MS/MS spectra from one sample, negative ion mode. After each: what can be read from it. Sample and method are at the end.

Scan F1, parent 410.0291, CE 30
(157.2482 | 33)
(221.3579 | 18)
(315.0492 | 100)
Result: C17H13O10S-; most likely C17H14O10S as [M-H]-. No structure assigned. What was isolated is the M+1 isotope of that ion. Elutes at 307 s.

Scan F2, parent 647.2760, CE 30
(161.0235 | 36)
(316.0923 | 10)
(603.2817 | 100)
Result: C33H43O13-; most likely C33H44O13 as [M-H]-. No structure assigned. A better scan would help confirm this. Elutes at 315 s.
Peak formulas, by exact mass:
  603.2817 C32H43O11-
  161.0235 C9H5O3-

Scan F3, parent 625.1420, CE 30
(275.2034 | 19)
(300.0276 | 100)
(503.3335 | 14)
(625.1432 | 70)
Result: Tentatively O=c1c(OC2OC(CO)C(OC3OC(CO)C(O)C(O)C3O)C(O)C2O)c(-c2ccc(O)c(O)c2)oc2cc(O)cc(O)c12 or a related isomer (C27H30O17, [M-H]-). Likely class: Flavonoids. Elutes at 316 s.
Possible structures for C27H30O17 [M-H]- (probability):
  O=c1c(OC2OC(CO)C(OC3OC(CO)C(O)C(O)C3O)C(O)C2O)c(-c2ccc(O)c(O)c2)oc2cc(O)cc(O)c12 8%
  O=c1c(OCC2OC(OCC3OC(O)C(O)C(O)C3O)C(O)C(O)C2O)c(-c2ccc(O)c(O)c2)oc2cc(O)c(O)cc12 6%
  Quercetin 3-O-sophoroside, O=c1c(OC2OC(CO)C(O)C(O)C2OC2OC(CO)C(O)C(O)C2O)c(-c2ccc(O)c(O)c2)oc2cc(O)cc(O)c12 6%
  O=c1c(O)c(-c2ccc(OC3OC(CO)C(OC4OC(CO)C(O)C(O)C4O)C(O)C3O)c(O)c2)oc2cc(O)cc(O)c12 4%
  O=c1c(OC2OC(C(O)CO)C(O)C2OC2OC(CO)C(O)C(O)C2O)c(-c2ccc(O)c(O)c2)oc2cc(O)cc(O)c12 4%
  something else 72%
Peak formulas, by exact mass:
  625.1432 C27H29O17- precursor
  300.0276 C15H8O7-•

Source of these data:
Species: Ipomoea batatas
Acquired on: Shimadzu LCMS-9030
Preparation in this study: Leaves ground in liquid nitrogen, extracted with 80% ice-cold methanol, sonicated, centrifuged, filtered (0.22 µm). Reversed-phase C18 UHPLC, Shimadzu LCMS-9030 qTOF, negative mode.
Study design: Leaf metabolite profiles of four sweet potato cultivars grown in a randomized block trial in South Africa were compared by untargeted LC-MS. The aim was to find biochemical differences between cultivars.
Strain: Bellevue
Method: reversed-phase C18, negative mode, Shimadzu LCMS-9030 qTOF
Material: leaves
Extract: 80% methanol
Title: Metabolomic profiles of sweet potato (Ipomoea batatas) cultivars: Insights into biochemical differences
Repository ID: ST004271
